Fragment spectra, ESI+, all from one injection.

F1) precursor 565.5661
55.055  30
57.070  52 = C4H9+
71.086  55 = C5H11+
83.086  38
95.086  40 = C7H11+
97.101  41 = C7H13+
109.101  62 = C8H13+
123.117  35
158.029  31
222.916  31
235.175  35
280.189  32
281.295  365 = C18H37N2+
282.279  961 = C18H36NO+
283.285  70
299.306  176 = C18H39N2O+
309.326  325 = C20H41N2+
310.310  1000 = C20H40NO+
311.315  35
327.337  141 = C20H43N2O+
396.218  31
453.705  39
-> Tentatively N-[2-(hexadecanoylamino)ethyl]octadecanamide, CCCCCCCCCCCCCCCCCC(=O)NCCNC(=O)CCCCCCCCCCCCCCC or a related isomer (C36H72N2O2, [M+H]+). Likely class: Fatty Acyls. Confidence 0.52. RT 12.4 min.
Chance of each structure for C36H72N2O2 [M+H]+: 0.43 N-[2-(hexadecanoylamino)ethyl]octadecanamide, CCCCCCCCCCCCCCCCCC(=O)NCCNC(=O)CCCCCCCCCCCCCCC | 0.57 other

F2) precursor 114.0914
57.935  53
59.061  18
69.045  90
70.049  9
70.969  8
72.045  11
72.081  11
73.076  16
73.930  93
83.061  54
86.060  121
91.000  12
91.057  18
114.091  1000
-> C6H12NO+; most likely C6H11NO as [M+H]+. No structure assigned. RT 12.5 min.

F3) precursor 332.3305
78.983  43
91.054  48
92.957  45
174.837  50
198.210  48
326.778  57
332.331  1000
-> Ion formula probably C23H42N+. RT 12.5 min.

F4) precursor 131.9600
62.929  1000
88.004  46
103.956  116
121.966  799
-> Likely inorganic or metal-containing ion. Confidence 0.80. RT 12.5 min.

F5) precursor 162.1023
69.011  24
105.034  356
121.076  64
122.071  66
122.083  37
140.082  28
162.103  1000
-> Ion formula probably C9H12N3+. This scan alone may not settle the call. RT 12.6 min.

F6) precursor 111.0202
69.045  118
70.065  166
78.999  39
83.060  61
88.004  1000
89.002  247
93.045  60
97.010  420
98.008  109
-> No confident match or formula. RT 12.6 min.

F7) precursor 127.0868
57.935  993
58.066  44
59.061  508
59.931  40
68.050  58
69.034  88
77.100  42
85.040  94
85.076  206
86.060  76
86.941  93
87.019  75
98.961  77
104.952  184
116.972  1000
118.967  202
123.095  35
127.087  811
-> C6H11N2O+; most likely C6H10N2O as [M+H]+. No structure assigned. RT 12.6 min.

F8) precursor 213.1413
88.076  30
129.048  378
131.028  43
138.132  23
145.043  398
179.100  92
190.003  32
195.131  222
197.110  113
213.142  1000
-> Losses from the precursor: H2O to 195.131. RT 12.6 min.

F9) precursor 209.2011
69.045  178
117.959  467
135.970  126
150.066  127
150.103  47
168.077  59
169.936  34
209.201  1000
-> By mass alone: 69.045 C3H5N2+. RT 12.7 min.

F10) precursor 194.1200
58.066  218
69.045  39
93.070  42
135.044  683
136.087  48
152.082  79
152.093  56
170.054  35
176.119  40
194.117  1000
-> By mass alone: 93.070 C7H9+, 58.066 C3H8N+. RT 12.7 min.

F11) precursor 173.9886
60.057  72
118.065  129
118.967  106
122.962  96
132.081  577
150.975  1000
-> No annotation. RT 12.7 min.

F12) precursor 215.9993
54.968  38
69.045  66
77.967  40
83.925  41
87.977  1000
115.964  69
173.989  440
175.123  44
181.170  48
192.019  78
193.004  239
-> Losses from the precursor: C2H2O to 173.989. RT 12.8 min.

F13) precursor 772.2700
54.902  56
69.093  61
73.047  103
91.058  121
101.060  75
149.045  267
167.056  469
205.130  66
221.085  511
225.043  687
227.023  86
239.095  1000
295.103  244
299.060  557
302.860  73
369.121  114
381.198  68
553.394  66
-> Likely siloxane background ion. Confidence 0.95. RT 12.9 min.

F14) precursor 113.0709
59.061  130 = C2H7N2+ (loss of C3H2O)
69.045  337 = C3H5N2+ (loss of C2H4O)
70.065  15
72.045  17 = C3H6NO+ (loss of C2H3N)
72.081  31
83.061  408 = C4H7N2+ (loss of CH2O)
86.060  65 = C4H8NO+ (loss of HCN)
89.002  33
90.001  35
91.000  25
91.057  39
96.081  17
113.071  1000 = C5H9N2O+ precursor
-> Tentatively OCCn1ccnc1 or a related isomer (C5H8N2O, [M+H]+). Likely class: Azoles. Confidence 0.51. RT 12.9 min.
Chance of each structure for C5H8N2O [M+H]+: 0.34 OCCn1ccnc1 | 0.66 other

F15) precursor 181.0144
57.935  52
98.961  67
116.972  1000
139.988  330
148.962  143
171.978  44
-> Likely inorganic or metal-containing ion. Confidence 0.80. RT 12.9 min.

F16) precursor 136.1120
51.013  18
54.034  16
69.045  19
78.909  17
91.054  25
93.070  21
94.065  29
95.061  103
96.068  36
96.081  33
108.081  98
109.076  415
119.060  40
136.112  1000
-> The ion is C9H14N+. RT 13.0 min.

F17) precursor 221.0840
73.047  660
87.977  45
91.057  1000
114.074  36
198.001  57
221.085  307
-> Likely metal adduct ion. Confidence 0.97. RT 13.0 min.

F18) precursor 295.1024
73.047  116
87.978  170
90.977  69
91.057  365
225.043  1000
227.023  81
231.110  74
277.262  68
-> Likely siloxane background ion. Confidence 0.95. RT 13.1 min.

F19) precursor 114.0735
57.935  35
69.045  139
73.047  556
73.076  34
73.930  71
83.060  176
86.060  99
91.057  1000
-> Unassigned. RT 13.1 min.

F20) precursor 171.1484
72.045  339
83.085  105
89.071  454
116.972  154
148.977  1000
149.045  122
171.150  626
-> C9H19N2O+; most likely C9H18N2O as [M+H]+. No structure assigned. RT 13.1 min.

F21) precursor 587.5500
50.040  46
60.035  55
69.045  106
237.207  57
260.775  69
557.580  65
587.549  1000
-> Ion formula probably C36H72N2NaO2+. Another ion of the same compound would help confirm this. RT 13.1 min.

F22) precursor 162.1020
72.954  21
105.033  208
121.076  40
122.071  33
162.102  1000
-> Ion formula probably C9H12N3+. RT 13.1 min.

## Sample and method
Instrument: Q Exactive
Study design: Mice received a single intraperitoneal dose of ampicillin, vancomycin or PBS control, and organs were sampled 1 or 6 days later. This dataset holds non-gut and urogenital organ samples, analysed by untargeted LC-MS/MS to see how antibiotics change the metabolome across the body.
Run type: blank
Project: ABX 3D Mouse Plates 22-28
